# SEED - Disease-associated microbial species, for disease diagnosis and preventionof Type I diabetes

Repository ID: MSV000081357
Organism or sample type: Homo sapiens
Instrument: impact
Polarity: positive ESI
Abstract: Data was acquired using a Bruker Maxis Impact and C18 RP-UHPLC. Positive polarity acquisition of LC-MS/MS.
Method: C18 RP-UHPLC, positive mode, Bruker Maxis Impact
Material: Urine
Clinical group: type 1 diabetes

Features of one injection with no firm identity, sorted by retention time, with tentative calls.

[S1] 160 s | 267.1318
over 50%	91.0543 [C7H7+]	130.0501 [C5H8NO3+]
20 to 50%	84.0447 [C4H6NO+]	102.0549 [C4H8NO2+]	151.0490 [C5H8N2NaO2+]	169.0601	267.1300 [C11H20N2NaO4+ (precursor)]
5 to 20%	148.0620	152.0316 [C5H7NNaO3+]	173.0969
What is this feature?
C11H20N2NaO4+; most likely C11H20N2O4 as [M+Na]+. No structure assigned. Likely class: Carboxylic acids and derivatives. This scan alone may not settle the call.
Ranked candidates for C11H20N2O4 [M+Na]+: hexanoylglutamine, CCCCCC(=O)NC(CCC(N)=O)C(=O)O, p=0.09 | isocaproylglutamine, CC(C)CCC(=O)NC(CCC(N)=O)C(=O)O, p=0.04 | something else, p=0.87

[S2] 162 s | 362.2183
over 50%	85.0284 [C4H5O2+]	137.0969 [C9H13O+]	362.2184 [C17H32NO7+ (precursor)]
20 to 50%	119.0864 [C9H11+]	139.0761 [C8H11O2+]	144.1031 [C7H14NO2+]	147.0806 [C10H11O+]	165.0923 [C10H13O2+]
5 to 20%	95.0849 [C7H11+]	360.2024
Identity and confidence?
Probably CAR 10:1;O3, C17H31NO7, as [M+H]+.

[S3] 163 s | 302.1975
over 50%	81.0700 [C6H9+]	99.0805 [C6H11O+]	302.1969 [C15H28NO5+ (precursor)]
20 to 50%	85.0284 [C4H5O2+]	144.1018 [C7H14NO2+]
5 to 20%	130.0498 [C5H8NO3+]	138.0552 [C7H8NO2+]	141.0191 [C6H5O4+]	145.0502 [C6H9O4+]	243.1242 [C12H19O5+]
What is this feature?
Tentative composition C15H28NO5+.

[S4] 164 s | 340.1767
over 50%	85.0281 [C4H5O2+]	133.0649 [C9H9O+]
20 to 50%	105.0699 [C8H9+]	114.0664	144.1027 [C7H14NO2+]	151.0755 [C9H11O2+]	161.0616	164.0722	340.1768 [C17H26NO6+ (precursor)]
5 to 20%	179.0717 [C10H11O3+]
Best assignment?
A weak lead: CAR 10:4;O2, C17H25NO6, [M+H]+.

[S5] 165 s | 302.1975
over 50%	81.0697 [C6H9+]	99.0805 [C6H11O+]	302.1972 [C15H28NO5+ (precursor)]
20 to 50%	144.1030 [C7H14NO2+]
5 to 20%	79.0541 [C6H7+]	85.0283 [C4H5O2+]	100.0841	141.0191 [C6H5O4+]	159.0933	243.1240 [C12H19O5+]
Identity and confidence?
C15H28NO5+; most likely C15H27NO5 as [M+H]+. No structure assigned.

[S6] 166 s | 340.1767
over 50%	85.0284 [C4H5O2+]	105.0698 [C8H9+]	133.0654 [C9H9O+]
20 to 50%	144.1025 [C7H14NO2+]	151.0761 [C9H11O2+]	161.0604 [C10H9O2+]	340.1775 [C17H26NO6+ (precursor)]
5 to 20%	114.0668	119.0484	235.0975 [C13H15O4+]
What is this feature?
A weak lead: CAR 10:4;O2, C17H25NO6, [M+H]+.

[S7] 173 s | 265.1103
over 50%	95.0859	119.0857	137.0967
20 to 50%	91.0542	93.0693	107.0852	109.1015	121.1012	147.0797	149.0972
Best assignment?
By mass alone: 149.0972 C10H13O+, 137.0967 C9H13O+, 121.1012 C9H13+, 119.0857 C9H11+, 109.1015 C8H13+, 107.0852 C8H11+, 95.0859 C7H11+, 91.0542 C7H7+. Ranked ion formulas (unconfirmed): C15H13N4O+ 0.15. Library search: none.

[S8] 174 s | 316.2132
over 50%	109.1013 [C8H13+]
20 to 50%	85.0281 [C4H5O2+]	231.0556	316.2135 [C16H30NO5+ (precursor)]
5 to 20%	110.1049	111.0804 [C7H11O+]	144.1028 [C7H14NO2+]	149.0602 [C9H9O2+]	155.1060	213.0440
Which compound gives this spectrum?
A weak lead: CAR 9:1;O, C16H29NO5, [M+H]+.

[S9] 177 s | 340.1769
over 50%	85.0285 [C4H5O2+]	133.0652 [C9H9O+]
20 to 50%	105.0702 [C8H9+]	144.1029 [C7H14NO2+]	163.0765 [C10H11O2+]	281.1030 [C14H17O6+]	340.1774 [C17H26NO6+ (precursor)]
5 to 20%	151.0762 [C9H11O2+]	161.0603 [C10H9O2+]	263.0921 [C14H15O5+]
Best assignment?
A weak lead: CAR 10:4;O2, C17H25NO6, [M+H]+.

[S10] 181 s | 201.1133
over 50%	95.0855 [C7H11+]	119.0856 [C9H11+]	154.1234
20 to 50%	91.0548 [C7H7+]	93.0701 [C7H9+]	137.0968 [C9H13O+]
5 to 20%	105.0448	109.1014 [C8H13+]	147.0811 [C10H11O+]	155.1260
Which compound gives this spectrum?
The ion is C10H17O4+. Possibly formed in the source.

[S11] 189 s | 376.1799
over 50%	121.1010 [C9H13+]	131.0860 [C10H11+]	133.1024 [C10H13+]	159.1181 [C12H15+]	167.1073 [C10H15O2+]
20 to 50%	91.0544 [C7H7+]	105.0698 [C8H9+]	107.0856 [C8H11+]	117.0697 [C9H9+]	149.0966 [C10H13O+]
Which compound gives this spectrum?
Tentative composition C17H30NO6S+.

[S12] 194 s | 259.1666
over 50%	130.0504 [C5H8NO3+]
20 to 50%	84.0442 [C4H6NO+]
5 to 20%	83.0600 [C4H7N2+]	95.0856 [C7H11+]	129.0662 [C5H9N2O2+]	130.1231 [C7H16NO+]	147.0774 [C5H11N2O3+]
up to 5%	101.0711	119.0861	131.0541
What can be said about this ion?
[M+H]+ of C12H22N2O4; a weak lead is 4-methylhexanoylglutamine, CCC(C)CCC(=O)NC(CCC(N)=O)C(=O)O or something close to it. Likely class: Carboxylic acids and derivatives.
Ranked candidates for C12H22N2O4 [M+H]+: Gln-C7:0, CCCCCCC(=O)NC(CCC(N)=O)C(=O)O, p=0.30 | 4-methylhexanoylglutamine, CCC(C)CCC(=O)NC(CCC(N)=O)C(=O)O, p=0.14 | CC(C)CCCC(=O)NC(CCC(N)=O)C(=O)O (in silico), p=0.04 | something else, p=0.52

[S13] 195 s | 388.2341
over 50%	85.0283 [C4H5O2+]	388.2342 [C19H34NO7+ (precursor)]
20 to 50%	121.1015 [C9H13+]	144.1027 [C7H14NO2+]	145.1020 [C11H13+]	167.1075 [C10H15O2+]	173.0971 [C12H13O+]	191.1074 [C12H15O2+]	269.1394 [C14H21O5+]
5 to 20%	149.0970 [C10H13O+]
Best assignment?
C19H34NO7+; most likely C19H33NO7 as [M+H]+. No structure assigned.

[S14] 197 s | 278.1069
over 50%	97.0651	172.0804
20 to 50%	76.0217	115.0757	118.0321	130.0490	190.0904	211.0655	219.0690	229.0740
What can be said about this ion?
Ranked ion formulas (unconfirmed): C11H20NO5S+ 0.31. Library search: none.

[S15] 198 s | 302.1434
over 50%	119.0860 [C9H11+]	147.0814 [C10H11O+]	161.0972 [C11H13O+]
20 to 50%	105.0702 [C8H9+]	133.1016 [C10H13+]	143.0861 [C11H11+]	189.0926 [C12H13O2+]
5 to 20%	91.0544 [C7H7+]	129.0707 [C10H9+]	207.1025 [C12H15O3+]
Annotation?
Tentative composition C14H24NO4S+.

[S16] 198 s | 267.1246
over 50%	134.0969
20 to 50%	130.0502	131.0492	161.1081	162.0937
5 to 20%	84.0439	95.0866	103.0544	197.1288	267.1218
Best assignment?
By mass alone: 161.1081 C10H13N2+, 134.0969 C9H12N+, 103.0544 C8H7+, 95.0866 C7H11+, 84.0439 C4H6NO+. No formula scored well. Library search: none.

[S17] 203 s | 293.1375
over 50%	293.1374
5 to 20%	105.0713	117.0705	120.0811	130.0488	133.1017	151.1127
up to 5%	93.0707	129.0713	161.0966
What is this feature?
By mass alone: 151.1127 C10H15O+, 133.1017 C10H13+, 120.0811 C8H10N+, 117.0705 C9H9+, 93.0707 C7H9+. No formula scored well. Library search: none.

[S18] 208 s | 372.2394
over 50%	372.2392 [C19H34NO6+ (precursor)]
20 to 50%	81.0702 [C6H9+]	123.1167 [C9H15+]	133.1013 [C10H13+]	144.1034 [C7H14NO2+]	151.1128 [C10H15O+]
5 to 20%	85.0284 [C4H5O2+]	105.0709 [C8H9+]	107.0859 [C8H11+]	125.0957 [C8H13O+]
Identity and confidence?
C19H34NO6+; most likely C19H33NO6 as [M+H]+. No structure assigned.

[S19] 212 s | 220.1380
over 50%	83.0853 [C6H11+]	97.1015 [C7H13+]	125.0964 [C8H13O+]
20 to 50%	81.0698 [C6H9+]	107.0855 [C8H11+]	143.1068 [C8H15O2+]
5 to 20%	61.0114 [C2H5S+]	79.0542 [C6H7+]	115.0581 [C6H11S+]	203.1114 [C10H19O2S+]
What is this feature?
Tentative composition C10H22NO2S+. The call may need more than this one scan.

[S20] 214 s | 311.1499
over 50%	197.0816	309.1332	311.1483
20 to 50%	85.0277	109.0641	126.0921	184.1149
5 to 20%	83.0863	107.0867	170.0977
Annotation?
C16H23O6+; most likely C16H22O6 as [M+H]+. No structure assigned.

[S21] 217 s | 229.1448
over 50%	147.1176 [C11H15+]
20 to 50%	81.0693 [C6H9+]	105.0697 [C8H9+]	119.0857 [C9H11+]	121.0653 [C8H9O+]	121.1015 [C9H13+]	133.1014 [C10H13+]	157.1021 [C12H13+]	167.0716 [C9H11O3+]	175.1132 [C12H15O+]
Which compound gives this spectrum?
Probably FA 12:2;O2, C12H20O4, as [M+H]+.

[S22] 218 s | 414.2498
over 50%	85.0284 [C4H5O2+]	414.2498 [C21H36NO7+ (precursor)]
20 to 50%	144.1024 [C7H14NO2+]	147.1175 [C11H15+]
5 to 20%	133.1016 [C10H13+]	157.1022 [C12H13+]	171.1177 [C13H15+]	175.1127 [C12H15O+]	189.1286 [C13H17O+]	217.1234 [C14H17O2+]
What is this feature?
A weak lead: CAR 14:3;O3, C21H35NO7, [M+H]+.

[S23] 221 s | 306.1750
over 50%	143.0529 [C7H11OS+]	147.1178 [C11H15+]	175.1126 [C12H15O+]	180.1029
20 to 50%	121.1011 [C9H13+]	149.0974 [C10H13O+]	157.1021 [C12H13+]	165.1288 [C11H17O+]	167.1070 [C10H15O2+]	193.1234 [C12H17O2+]
Identity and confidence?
C14H28NO4S+; most likely C14H24O4S as [M+NH4]+. No structure assigned.

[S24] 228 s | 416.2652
over 50%	416.2656 [C21H38NO7+ (precursor)]
20 to 50%	85.0285 [C4H5O2+]	219.1394 [C14H19O2+]
5 to 20%	144.1026 [C7H14NO2+]	149.1332 [C11H17+]	159.1179 [C12H15+]	173.1334 [C13H17+]	191.1444 [C13H19O+]	201.1283 [C14H17O+]	293.1759
Identity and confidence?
C21H38NO7+; most likely C21H37NO7 as [M+H]+. No structure assigned. Likely class: Fatty Acyls.

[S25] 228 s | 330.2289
over 50%	109.1015 [C8H13+]
20 to 50%	127.1121 [C8H15O+]	330.2286 [C17H32NO5+ (precursor)]
5 to 20%	67.0544 [C5H7+]	85.0287 [C4H5O2+]	110.1051	144.1029 [C7H14NO2+]	149.0610 [C9H9O2+]	271.1564
up to 5%	145.0502 [C6H9O4+]
Annotation?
C17H32NO5+; most likely C17H31NO5 as [M+H]+. No structure assigned.

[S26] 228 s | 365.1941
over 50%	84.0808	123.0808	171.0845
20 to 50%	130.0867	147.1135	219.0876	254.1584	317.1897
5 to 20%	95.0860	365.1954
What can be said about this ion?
Precursor loses CH4S to 317.1897. Ranked ion formulas (unconfirmed): C16H33N2O3S2+ 0.61. Top candidate: [M+H]+ of C16H32N2O3S2. Under C16H33N2O3S2+: fragment formulas: 317.1897 C15H29N2O3S+, 254.1584 C14H24NOS+, 219.0876 C10H19OS2+, 171.0845 C9H15OS+, 147.1135 C6H15N2O2+, 130.0867 C6H12NO2+, 123.0808 C8H11O+, 95.0860 C7H11+, 84.0808 C5H10N+. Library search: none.

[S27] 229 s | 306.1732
over 50%	147.1177 [C11H15+]	165.1284 [C11H17O+]	183.1390 [C11H19O2+]
20 to 50%	119.0853 [C9H11+]	121.1014 [C9H13+]	171.1183 [C13H15+]	211.1334 [C12H19O3+]
5 to 20%	81.0694 [C6H9+]	85.0281 [C4H5O2+]	189.1283 [C13H17O+]
Best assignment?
The ion is C17H24NO4+. This scan alone may not settle the call.
Ranked candidates for C17H25NO5 [M+H-H2O]+: CC(C)(O)c1ccc(C(=O)OC(CC(=O)[O-])C[N+](C)(C)C)cc1 (in silico), p=0.13 | something else, p=0.87

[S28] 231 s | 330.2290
over 50%	109.1015 [C8H13+]
20 to 50%	127.1125 [C8H15O+]	330.2291 [C17H32NO5+ (precursor)]
5 to 20%	67.0543 [C5H7+]	85.0285 [C4H5O2+]	110.1050	144.1027 [C7H14NO2+]
up to 5%	81.0696	83.0857	271.1551 [C14H23O5+]
Identity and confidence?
C17H32NO5+; most likely C17H31NO5 as [M+H]+. No structure assigned.

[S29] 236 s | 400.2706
over 50%	161.1335 [C12H17+]	400.2706 [C21H38NO6+ (precursor)]
20 to 50%	121.1017 [C9H13+]	197.1550 [C12H21O2+]
5 to 20%	105.0701 [C8H9+]	119.0859 [C9H11+]	133.1019 [C10H13+]	144.1027 [C7H14NO2+]	162.1372	179.1443 [C12H19O+]
Best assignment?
A weak lead: CAR 14:2;O2, C21H37NO6, [M+H]+.

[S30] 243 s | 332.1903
over 50%	149.1331 [C11H17+]	173.1338 [C13H17+]	191.1442 [C13H19O+]	201.1288 [C14H17O+]	219.1392 [C14H19O2+]
20 to 50%	81.0697 [C6H9+]	131.0860 [C10H11+]	135.0810 [C9H11O+]	149.0605 [C9H9O2+]	159.1181 [C12H15+]
Which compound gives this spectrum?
Tentative composition C16H30NO4S+. This scan alone may not settle the call.

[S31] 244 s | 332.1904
over 50%	149.1334 [C11H17+]	173.1338 [C13H17+]	191.1444 [C13H19O+]	201.1291 [C14H17O+]	219.1397 [C14H19O2+]
20 to 50%	95.0858 [C7H11+]	131.0860 [C10H11+]	135.0811 [C9H11O+]	149.0605 [C9H9O2+]	159.1180 [C12H15+]
Annotation?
Tentative composition C16H30NO4S+. This scan alone may not settle the call.

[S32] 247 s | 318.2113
over 50%	81.0698 [C6H9+]	93.0696 [C7H9+]	95.0853 [C7H11+]	107.0859 [C8H11+]	121.1016 [C9H13+]	163.1492 [C12H19+]	187.1498
20 to 50%	109.1014 [C8H13+]	145.1021 [C11H13+]	205.1601 [C14H21O+]
Best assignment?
Tentative composition C16H32NO3S+.

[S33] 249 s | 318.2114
over 50%	81.0692 [C6H9+]	93.0703 [C7H9+]	95.0859 [C7H11+]	107.0857 [C8H11+]	109.1016 [C8H13+]	121.1012 [C9H13+]	145.1023 [C11H13+]	163.1496 [C12H19+]	187.1499
20 to 50%	131.0873
Identity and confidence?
Tentative composition C16H32NO3S+.

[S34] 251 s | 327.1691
over 50%	202.0853 [C10H13NNaO2+]	327.1706
5 to 20%	117.0694 [C9H9+]	119.0854 [C9H11+]	131.0849	135.0816 [C9H11O+]	147.0650	149.0965 [C10H13O+]	203.0903	261.1020
Which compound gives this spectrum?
Tentative composition C17H24N2NaO3+.
